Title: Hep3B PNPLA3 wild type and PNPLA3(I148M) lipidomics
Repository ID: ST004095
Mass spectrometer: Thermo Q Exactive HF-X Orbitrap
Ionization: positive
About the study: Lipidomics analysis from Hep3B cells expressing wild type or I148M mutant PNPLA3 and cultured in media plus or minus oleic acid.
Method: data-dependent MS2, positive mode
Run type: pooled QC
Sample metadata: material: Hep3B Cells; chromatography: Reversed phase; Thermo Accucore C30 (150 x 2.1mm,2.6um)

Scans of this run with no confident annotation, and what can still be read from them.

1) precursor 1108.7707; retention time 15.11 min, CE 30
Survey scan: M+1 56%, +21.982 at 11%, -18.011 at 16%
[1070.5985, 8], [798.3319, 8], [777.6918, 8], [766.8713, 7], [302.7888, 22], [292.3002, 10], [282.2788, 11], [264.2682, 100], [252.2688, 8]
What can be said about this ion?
Tentative composition C58H110NO18+. Confidence 0.69.
Fragment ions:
  252.2688 C17H34N+
  264.2682 C18H34N+
  282.2788 C18H36NO+
  292.3002 C20H38N+
Ranked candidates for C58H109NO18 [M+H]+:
  CCCCCCCCCCCCCC=CC(O)C(COC1OC(CO)C(OC2OC(CO)C(OC3OC(CO)C(O)C(O)C3O)C(O)C2O)C(O)C1O)NC(=O)CCCCCCCCCCCCCCCCCCCCC 22%
  iGb3Cer d18:1/22:0, CCCCCCCCCCCCCC=CC(O)C(COC1OC(CO)C(OC2OC(CO)C(O)C(OC3OC(CO)C(O)C(O)C3O)C2O)C(O)C1O)NC(=O)CCCCCCCCCCCCCCCCCCCCC 6%
  other 72%

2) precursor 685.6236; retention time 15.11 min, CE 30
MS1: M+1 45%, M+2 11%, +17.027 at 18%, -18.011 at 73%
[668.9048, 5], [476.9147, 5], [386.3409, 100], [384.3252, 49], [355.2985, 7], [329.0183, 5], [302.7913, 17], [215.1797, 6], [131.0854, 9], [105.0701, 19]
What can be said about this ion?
Tentative composition C44H81N2O3+.

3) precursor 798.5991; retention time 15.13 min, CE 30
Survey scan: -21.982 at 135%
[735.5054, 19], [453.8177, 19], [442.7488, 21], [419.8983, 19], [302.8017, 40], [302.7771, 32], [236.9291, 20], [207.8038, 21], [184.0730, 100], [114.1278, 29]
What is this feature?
Likely formula C45H84NO8P ([M+H]+, ion C45H85NO8P+). Some main peaks are unassigned, so the spectrum may be mixed.

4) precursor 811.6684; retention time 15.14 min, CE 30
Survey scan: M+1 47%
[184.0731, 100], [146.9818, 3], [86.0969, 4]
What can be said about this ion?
Likely the lipid SM 42:3;O2 (C47H91N2O6P, [M+H]+). Confidence 0.74.
Fragment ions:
  184.0731 C5H15NO4P+

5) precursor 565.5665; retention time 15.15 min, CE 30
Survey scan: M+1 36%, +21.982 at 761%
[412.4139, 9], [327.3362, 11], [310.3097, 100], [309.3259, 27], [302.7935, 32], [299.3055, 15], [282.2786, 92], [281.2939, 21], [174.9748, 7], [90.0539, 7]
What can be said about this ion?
Composition C36H73N2O2+; not identified further.

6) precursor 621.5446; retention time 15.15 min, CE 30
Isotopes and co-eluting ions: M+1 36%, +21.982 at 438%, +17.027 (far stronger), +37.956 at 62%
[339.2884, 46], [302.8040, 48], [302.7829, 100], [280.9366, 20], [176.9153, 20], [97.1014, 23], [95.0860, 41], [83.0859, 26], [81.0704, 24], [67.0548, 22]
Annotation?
Tentative composition C39H73O5+. Some main peaks are unassigned, so the spectrum may be mixed.

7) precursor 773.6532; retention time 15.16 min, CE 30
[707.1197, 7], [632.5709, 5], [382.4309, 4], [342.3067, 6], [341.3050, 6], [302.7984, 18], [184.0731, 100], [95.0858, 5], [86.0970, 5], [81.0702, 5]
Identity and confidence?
Likely formula C44H89N2O6P ([M+H]+, ion C44H90N2O6P+). A better scan would help confirm this. Confidence 0.88. The spectrum may be mixed.
Fragment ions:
  81.0702 C6H9+
  86.0970 C5H12N+
  95.0858 C7H11+
  184.0731 C5H15NO4P+
  341.3050 C21H41O3+

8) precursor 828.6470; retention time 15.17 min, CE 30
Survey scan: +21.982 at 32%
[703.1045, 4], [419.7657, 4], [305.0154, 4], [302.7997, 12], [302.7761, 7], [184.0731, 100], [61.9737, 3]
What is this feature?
Tentative composition C47H91NO8P+. Likely class: Glycerophospholipids. Confidence 0.75.
Fragment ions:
  184.0731 C5H15NO4P+

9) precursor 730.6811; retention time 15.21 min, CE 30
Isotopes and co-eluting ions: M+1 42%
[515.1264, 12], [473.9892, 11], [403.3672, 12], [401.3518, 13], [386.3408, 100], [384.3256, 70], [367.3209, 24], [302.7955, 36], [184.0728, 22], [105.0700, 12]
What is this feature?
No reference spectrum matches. Formula: undetermined.

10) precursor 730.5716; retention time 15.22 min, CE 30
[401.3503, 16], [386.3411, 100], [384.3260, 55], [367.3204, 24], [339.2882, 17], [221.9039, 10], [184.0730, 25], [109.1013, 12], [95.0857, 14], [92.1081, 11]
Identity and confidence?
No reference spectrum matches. Formula: undetermined. The spectrum may be mixed.

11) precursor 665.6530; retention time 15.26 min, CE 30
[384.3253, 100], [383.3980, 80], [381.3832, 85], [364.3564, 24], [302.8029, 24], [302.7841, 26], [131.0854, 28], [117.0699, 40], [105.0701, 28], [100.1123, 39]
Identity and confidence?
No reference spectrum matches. Formula: undetermined. The spectrum may be mixed.

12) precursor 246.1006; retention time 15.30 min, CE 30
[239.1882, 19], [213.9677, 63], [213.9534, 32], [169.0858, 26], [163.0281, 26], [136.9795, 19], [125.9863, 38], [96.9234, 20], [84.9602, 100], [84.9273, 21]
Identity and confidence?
Reads as calcium adduct ion (CaC9H20NO4+). A better scan would help confirm this. Confidence 0.83.

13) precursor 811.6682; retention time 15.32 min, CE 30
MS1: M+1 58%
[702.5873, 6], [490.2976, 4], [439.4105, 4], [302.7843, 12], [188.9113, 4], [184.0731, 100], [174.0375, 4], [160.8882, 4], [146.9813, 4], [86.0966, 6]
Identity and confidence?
Likely the lipid SM 42:3;O2 (C47H91N2O6P, [M+H]+). A better scan would help confirm this. Confidence 0.72.
Fragment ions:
  86.0966 C5H12N+
  184.0731 C5H15NO4P+

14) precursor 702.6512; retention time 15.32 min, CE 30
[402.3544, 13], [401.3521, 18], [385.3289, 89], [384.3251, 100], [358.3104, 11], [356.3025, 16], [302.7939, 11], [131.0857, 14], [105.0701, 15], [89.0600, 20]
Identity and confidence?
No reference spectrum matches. Formula: undetermined. The spectrum may be mixed.

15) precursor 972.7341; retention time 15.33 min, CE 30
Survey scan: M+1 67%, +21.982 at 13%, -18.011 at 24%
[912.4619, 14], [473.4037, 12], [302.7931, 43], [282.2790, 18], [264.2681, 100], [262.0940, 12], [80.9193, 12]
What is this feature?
Tentative composition C54H102NO13+.

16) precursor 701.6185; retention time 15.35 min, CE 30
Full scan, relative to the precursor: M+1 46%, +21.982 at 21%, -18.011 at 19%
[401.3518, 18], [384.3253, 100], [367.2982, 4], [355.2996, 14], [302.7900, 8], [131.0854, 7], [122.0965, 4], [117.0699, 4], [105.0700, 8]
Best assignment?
Tentative composition C44H81N2O4+. Likely class: Fatty Acyls. Confidence 0.67.
Fragment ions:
  105.0700 C8H9+
  122.0965 C8H12N+
  131.0854 C10H11+
  355.2996 C25H39O+
Ranked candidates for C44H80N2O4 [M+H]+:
  CCCCCCC(O)CCCCCCCCCCC(=O)NCc1cccc(CNC(=O)CCCCCCCCCCC(O)CCCCCC)c1 50%
  other 50%

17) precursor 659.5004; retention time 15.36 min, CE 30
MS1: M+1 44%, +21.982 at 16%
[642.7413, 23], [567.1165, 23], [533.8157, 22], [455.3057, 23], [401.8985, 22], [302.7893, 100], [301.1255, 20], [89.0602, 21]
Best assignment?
Composition C39H72KO5+; not identified further. Another ion of the same compound would help confirm this. Some main peaks are unassigned, so the spectrum may be mixed.

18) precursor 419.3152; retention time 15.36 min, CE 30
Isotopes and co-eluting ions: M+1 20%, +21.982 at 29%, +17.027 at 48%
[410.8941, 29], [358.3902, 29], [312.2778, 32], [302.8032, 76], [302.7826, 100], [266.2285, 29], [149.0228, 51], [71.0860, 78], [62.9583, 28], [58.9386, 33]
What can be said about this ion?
Tentative composition C26H43O4+. Some main peaks are unassigned, so the spectrum may be mixed.

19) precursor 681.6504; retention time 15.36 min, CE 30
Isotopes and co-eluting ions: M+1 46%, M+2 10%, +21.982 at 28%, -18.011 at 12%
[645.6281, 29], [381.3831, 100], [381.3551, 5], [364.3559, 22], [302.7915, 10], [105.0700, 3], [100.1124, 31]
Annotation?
Composition C42H85N2O4+; not identified further.

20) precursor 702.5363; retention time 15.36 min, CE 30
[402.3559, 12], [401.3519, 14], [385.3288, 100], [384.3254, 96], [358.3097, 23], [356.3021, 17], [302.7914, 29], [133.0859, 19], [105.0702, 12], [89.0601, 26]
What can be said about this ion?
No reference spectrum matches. Formula: undetermined. The spectrum may be mixed.

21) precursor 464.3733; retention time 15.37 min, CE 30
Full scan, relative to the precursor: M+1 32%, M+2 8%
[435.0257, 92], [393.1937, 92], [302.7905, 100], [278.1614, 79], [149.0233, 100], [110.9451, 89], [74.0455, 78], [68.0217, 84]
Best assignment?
Tentative composition C28H50NO4+. Some main peaks are unassigned, so the spectrum may be mixed.

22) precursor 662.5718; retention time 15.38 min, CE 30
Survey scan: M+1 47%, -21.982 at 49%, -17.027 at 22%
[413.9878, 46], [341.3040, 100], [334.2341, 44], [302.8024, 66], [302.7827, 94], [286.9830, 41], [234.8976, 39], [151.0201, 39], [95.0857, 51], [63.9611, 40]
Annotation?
Tentative composition C41H76NO5+. Another ion of the same compound would help confirm this. Some main peaks are unassigned, so the spectrum may be mixed.

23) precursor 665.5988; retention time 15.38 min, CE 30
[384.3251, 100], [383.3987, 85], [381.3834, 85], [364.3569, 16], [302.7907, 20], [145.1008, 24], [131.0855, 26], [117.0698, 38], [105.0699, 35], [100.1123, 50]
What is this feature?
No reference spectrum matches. Formula: undetermined.

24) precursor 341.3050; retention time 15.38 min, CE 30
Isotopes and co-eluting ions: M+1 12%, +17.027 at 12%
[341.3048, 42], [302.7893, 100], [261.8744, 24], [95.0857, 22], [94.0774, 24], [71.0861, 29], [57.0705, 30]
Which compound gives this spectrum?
Composition C21H41O3+; not identified further. A better scan would help confirm this.

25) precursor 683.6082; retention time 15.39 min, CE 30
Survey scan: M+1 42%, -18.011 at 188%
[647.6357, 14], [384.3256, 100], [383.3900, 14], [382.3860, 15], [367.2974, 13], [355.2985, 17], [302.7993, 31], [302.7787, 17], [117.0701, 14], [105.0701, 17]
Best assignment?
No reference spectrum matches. Formula: undetermined.

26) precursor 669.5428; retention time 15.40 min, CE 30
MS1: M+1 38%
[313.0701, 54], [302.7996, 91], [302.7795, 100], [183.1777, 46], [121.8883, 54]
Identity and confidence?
Likely inorganic or metal-containing ion. Confidence 0.65.

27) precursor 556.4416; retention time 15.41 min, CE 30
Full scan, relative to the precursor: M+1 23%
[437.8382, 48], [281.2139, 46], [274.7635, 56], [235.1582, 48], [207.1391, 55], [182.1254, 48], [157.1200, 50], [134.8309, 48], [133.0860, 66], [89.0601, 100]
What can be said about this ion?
Tentative composition C28H62NO9+. Some main peaks are unassigned, so the spectrum may be mixed.

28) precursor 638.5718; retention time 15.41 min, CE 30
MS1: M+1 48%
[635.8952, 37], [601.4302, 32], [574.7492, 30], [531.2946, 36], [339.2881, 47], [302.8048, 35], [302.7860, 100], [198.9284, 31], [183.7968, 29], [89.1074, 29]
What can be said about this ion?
Likely inorganic or metal-containing ion. Confidence 0.65.

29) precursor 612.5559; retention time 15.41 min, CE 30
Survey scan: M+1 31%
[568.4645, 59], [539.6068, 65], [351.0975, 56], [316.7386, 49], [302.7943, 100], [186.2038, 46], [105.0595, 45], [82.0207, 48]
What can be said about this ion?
Composition C37H74NO5+; not identified further. A better scan would help confirm this. Some main peaks are unassigned, so the spectrum may be mixed.

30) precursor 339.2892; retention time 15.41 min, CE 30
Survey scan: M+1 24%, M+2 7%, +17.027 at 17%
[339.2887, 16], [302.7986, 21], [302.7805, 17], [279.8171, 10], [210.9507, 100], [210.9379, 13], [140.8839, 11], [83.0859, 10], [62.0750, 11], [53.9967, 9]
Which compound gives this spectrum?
Composition C21H39O3+; not identified further. A better scan would help confirm this. Some main peaks are unassigned, so the spectrum may be mixed.

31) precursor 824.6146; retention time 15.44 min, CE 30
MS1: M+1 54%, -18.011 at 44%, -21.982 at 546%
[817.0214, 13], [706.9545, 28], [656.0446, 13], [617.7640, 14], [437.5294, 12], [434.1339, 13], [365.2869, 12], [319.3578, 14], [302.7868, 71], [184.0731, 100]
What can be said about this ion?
Composition C45H88NNaO8P+; not identified further. Another ion of the same compound would help confirm this. Some main peaks are unassigned, so the spectrum may be mixed.

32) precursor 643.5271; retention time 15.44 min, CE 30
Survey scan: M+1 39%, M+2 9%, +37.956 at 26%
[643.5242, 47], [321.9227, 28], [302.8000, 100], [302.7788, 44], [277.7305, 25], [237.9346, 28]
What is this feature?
Likely inorganic or metal-containing ion. Confidence 0.65.

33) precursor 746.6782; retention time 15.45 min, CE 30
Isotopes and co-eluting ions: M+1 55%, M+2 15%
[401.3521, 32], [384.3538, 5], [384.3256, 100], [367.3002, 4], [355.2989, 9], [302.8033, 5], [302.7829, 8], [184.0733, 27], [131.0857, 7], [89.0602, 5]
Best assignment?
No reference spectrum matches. Formula: undetermined.

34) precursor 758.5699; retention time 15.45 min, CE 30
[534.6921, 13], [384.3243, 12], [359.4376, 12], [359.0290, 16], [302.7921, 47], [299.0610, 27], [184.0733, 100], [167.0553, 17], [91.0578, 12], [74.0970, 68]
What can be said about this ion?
[M+H]+ of PC 34:2, C42H80NO8P. A better scan would help confirm this. Confidence 0.90. The spectrum may be mixed.
Fragment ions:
  74.0970 C4H12N+
  184.0733 C5H15NO4P+
